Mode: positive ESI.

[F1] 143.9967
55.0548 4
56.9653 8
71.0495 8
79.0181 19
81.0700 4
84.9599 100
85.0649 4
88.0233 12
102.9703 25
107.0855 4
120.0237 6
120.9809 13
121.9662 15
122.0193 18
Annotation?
Reads as inorganic or metal-containing ion. A better scan would help confirm this. Estimated probability 0.78. Observed at 1.5 min.

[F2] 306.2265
81.0701 34 C6H9+
95.0494 72 C6H7O+
99.0439 48 C5H7O2+
109.0649 39 C7H9O+ (C8H23NO4 lost)
123.0803 44
137.0594 43 C8H9O2+ (C7H23NO3 lost)
149.0962 36
153.0909 98 C9H13O2+ (C6H19NO3 lost)
207.1378 100 C13H19O2+ (C2H13NO3 lost)
225.1488 79 C13H21O3+ (C2H11NO2 lost)
235.1326 44
253.1059 42
253.1441 58
257.0698 44
Which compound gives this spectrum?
C15H32NO5+; most likely C15H28O5 as [M+NH4]+. No structure assigned. A better scan would help confirm this. Estimated probability 0.77. Observed at 1.4 min.

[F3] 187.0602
81.0701 22 C6H9+ (C2H2O5 lost)
95.0856 12
99.0805 10 C6H11O+ (C2O4 lost)
109.0649 22 C7H9O+ (CH2O4 lost)
111.0443 14 C6H7O2+ (C2H4O3 lost)
123.0805 31
127.0390 51 C6H7O3+ (C2H4O2 lost)
127.0753 13
141.0547 19 C7H9O3+ (CH2O2 lost)
141.0910 7
151.0755 33
154.0580 18
155.0340 100 C7H7O4+ (CH4O lost)
169.0860 19
What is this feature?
C8H11O5+; most likely C8H10O5 as [M+H]+. No structure assigned. Estimated probability 0.81. Observed at 1.6 min.
Structure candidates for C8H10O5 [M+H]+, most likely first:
0.18 methyl 2-(3-methoxy-5-oxo-2H-furan-2-yl)acetate, COC(=O)CC1OC(=O)C=C1OC
0.82 other

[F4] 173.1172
56.9653 46
81.0701 63 C6H9+ (C3H8O3 lost)
95.0856 56 C7H11+ (C2H6O3 lost)
97.0649 90 C6H9O+ (C3H8O2 lost)
99.0441 41 C5H7O2+ (C4H10O lost)
109.0649 76 C7H9O+ (C2H8O2 lost)
122.0194 54
127.0754 62 C7H11O2+ (C2H6O lost)
129.0386 39
137.0598 92
137.0961 35 C9H13O+ (2 H2O lost)
138.0258 42
150.0144 91
155.1068 100 C9H15O2+ (H2O lost)
What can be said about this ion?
C9H17O3+; most likely C9H16O3 as [M+H]+. No structure assigned. Estimated probability 0.85. Observed at 1.5 min.

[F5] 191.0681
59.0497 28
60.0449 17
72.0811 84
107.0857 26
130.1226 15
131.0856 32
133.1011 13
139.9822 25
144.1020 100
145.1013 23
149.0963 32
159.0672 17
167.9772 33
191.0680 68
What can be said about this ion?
Tentative composition C9H12NaO3+. A better scan would help confirm this. Some main peaks are unassigned, so the spectrum may be mixed. Observed at 1.6 min.

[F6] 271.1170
81.0701 6 C6H9+ (C7H10O6 lost)
95.0491 7 C6H7O+ (C7H12O5 lost)
95.0856 6 C7H11+ (C6H8O6 lost)
99.0441 13 C5H7O2+ (C8H12O4 lost)
109.0649 8 C7H9O+ (C6H10O5 lost)
123.0805 5
125.0599 5 C7H9O2+ (C6H10O4 lost)
153.0909 8 C9H13O2+ (C4H6O4 lost)
203.0590 7
228.1127 8
229.0385 20
235.1319 6
247.0489 12
271.1182 100 C13H19O6+ precursor
What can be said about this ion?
Tentative composition C13H19O6+. This ion alone may not settle the call. Estimated probability 0.78. Observed at 1.4 min.

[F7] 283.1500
89.0598 12 C4H9O2+ (C9H15NaO3 lost)
95.0492 1 C6H7O+ (C7H17NaO4 lost)
99.0441 2 C5H7O2+ (C8H17NaO3 lost)
123.0804 1
133.0860 5
177.1121 1 C8H17O4+ (C5H7NaO lost)
183.1000 1 C8H16NaO3+ (C5H8O2 lost)
187.1119 1 C13H15O+ (H9NaO4 lost)
225.1100 2 C10H18NaO4+ (C3H6O lost)
243.0538 2
247.1335 1
265.1054 1
265.1409 7 C13H22NaO4+ (H2O lost)
283.1509 100 C13H24NaO5+ precursor
What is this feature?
Tentative composition C13H24NaO5+. A better scan would help confirm this. Estimated probability 0.77. Observed at 1.5 min.

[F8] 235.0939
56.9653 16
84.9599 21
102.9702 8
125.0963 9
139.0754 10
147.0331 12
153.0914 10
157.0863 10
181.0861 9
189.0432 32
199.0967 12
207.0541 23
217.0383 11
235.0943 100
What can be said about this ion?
Tentative composition C11H16NaO4+. A better scan would help confirm this. Observed at 1.6 min.

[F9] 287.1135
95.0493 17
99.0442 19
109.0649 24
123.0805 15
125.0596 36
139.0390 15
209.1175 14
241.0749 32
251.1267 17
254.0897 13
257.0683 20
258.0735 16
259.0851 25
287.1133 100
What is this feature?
Fragments with one fitting formula: 139.0390 C7H7O3+, 125.0596 C7H9O2+, 109.0649 C7H9O+, 99.0442 C5H7O2+, 95.0493 C6H7O+. Observed at 1.5 min.

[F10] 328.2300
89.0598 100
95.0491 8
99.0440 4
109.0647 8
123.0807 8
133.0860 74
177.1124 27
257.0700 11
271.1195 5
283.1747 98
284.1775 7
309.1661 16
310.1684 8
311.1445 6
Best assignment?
Fragments with one fitting formula: 95.0491 C6H7O+, 89.0598 C4H9O2+. Commonly read as 89.0598 (polyethylene glycol unit), though other structures fit. Observed at 1.6 min.

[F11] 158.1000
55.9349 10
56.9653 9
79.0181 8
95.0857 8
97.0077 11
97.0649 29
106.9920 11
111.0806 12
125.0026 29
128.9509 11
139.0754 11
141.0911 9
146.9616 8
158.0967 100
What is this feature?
Fragments with one fitting formula: 95.0857 C7H11+. Observed at 1.6 min.

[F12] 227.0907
81.0701 31 C6H9+ (C5H6O5 lost)
95.0493 42 C6H7O+ (C5H8O4 lost)
99.0442 44 C5H7O2+ (C6H8O3 lost)
107.0857 31 C8H11+ (C3H4O5 lost)
109.0649 81 C7H9O+ (C4H6O4 lost)
109.1012 35 C8H13+ (C3H2O5 lost)
123.0806 44
127.0754 31 C7H11O2+ (C4H4O3 lost)
149.0961 54
151.0756 49 C9H11O2+ (C2H4O3 lost)
167.0702 37 C9H11O3+ (C2H4O2 lost)
167.1067 31
191.1066 30
227.0907 100 C11H15O5+ precursor
Which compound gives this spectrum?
C11H15O5+; most likely C11H14O5 as [M+H]+. No structure assigned. A better scan would help confirm this. Estimated probability 0.91. Observed at 1.4 min.
Structure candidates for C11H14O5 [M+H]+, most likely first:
0.22 COc1cc(C(=O)CCO)cc(OC)c1O
0.20 3-hydroxy-1-(2-hydroxy-4,5-dimethoxyphenyl)propan-1-one, COc1cc(O)c(C(=O)CCO)cc1OC
0.05 3-hydroxy-1-(2-hydroxy-4,6-dimethoxyphenyl)propan-1-one, COc1cc(O)c(C(=O)CCO)c(OC)c1
0.03 3-hydroxy-1-(3-hydroxy-4,5-dimethoxyphenyl)propan-1-one, COc1cc(C(=O)CCO)cc(O)c1OC
0.50 other

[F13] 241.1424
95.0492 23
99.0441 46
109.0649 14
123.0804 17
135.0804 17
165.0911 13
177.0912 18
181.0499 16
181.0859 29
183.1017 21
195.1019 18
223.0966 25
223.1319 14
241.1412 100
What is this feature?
Losses from the precursor: H2O to 223.1319, C2H6O to 195.1019. Fragments with one fitting formula: 109.0649 C7H9O+, 99.0441 C5H7O2+, 95.0492 C6H7O+. Observed at 1.6 min.

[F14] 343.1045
69.0339 5 C4H5O+
81.0337 7 C5H5O+
85.0287 4
109.0279 4 C6H5O2+
140.0473 5
155.0702 6 C8H11O3+ (C7H8O6 lost)
181.0497 100 C9H9O4+ (C6H10O5 lost)
182.0530 5
199.0607 4
212.0706 3
230.0813 5
257.0692 4
325.0919 7 C15H17O8+ (H2O lost)
Annotation?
[M+H-H2O]+ of C15H20O10; a weak lead is COc1cc(C(=O)OCC2OC(O)C(O)C(O)C2O)cc(OC)c1O or something close to it. Likely class: Tannins. Estimated probability 0.58. Observed at 1.5 min.
Structure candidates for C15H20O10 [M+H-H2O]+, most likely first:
0.58 COc1cc(C(=O)OCC2OC(O)C(O)C(O)C2O)cc(OC)c1O
0.05 Benzoic acid + 1O, 2MeO, O-Hex, COc1cc(C(=O)OC2OC(CO)C(O)C(O)C2O)cc(OC)c1O
0.37 other

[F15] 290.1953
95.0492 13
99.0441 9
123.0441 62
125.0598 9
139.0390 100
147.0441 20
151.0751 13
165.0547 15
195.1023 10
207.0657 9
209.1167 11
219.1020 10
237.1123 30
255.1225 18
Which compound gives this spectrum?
Fragments with one fitting formula: 99.0441 C5H7O2+. Observed at 1.4 min.

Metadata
Species: Homo sapiens
Acquired on: Q Exactive
Study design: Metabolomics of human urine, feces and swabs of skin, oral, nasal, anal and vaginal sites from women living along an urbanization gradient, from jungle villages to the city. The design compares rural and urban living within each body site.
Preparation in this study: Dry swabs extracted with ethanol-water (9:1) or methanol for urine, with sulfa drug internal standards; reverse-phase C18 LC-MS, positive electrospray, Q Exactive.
Sample metadata: extract: ethanol-water (9:1); clinical group: healthy; material: arm skin; method: C18 positive ESI, Q Exactive
Dataset: Amerindians UrbanizationGradient
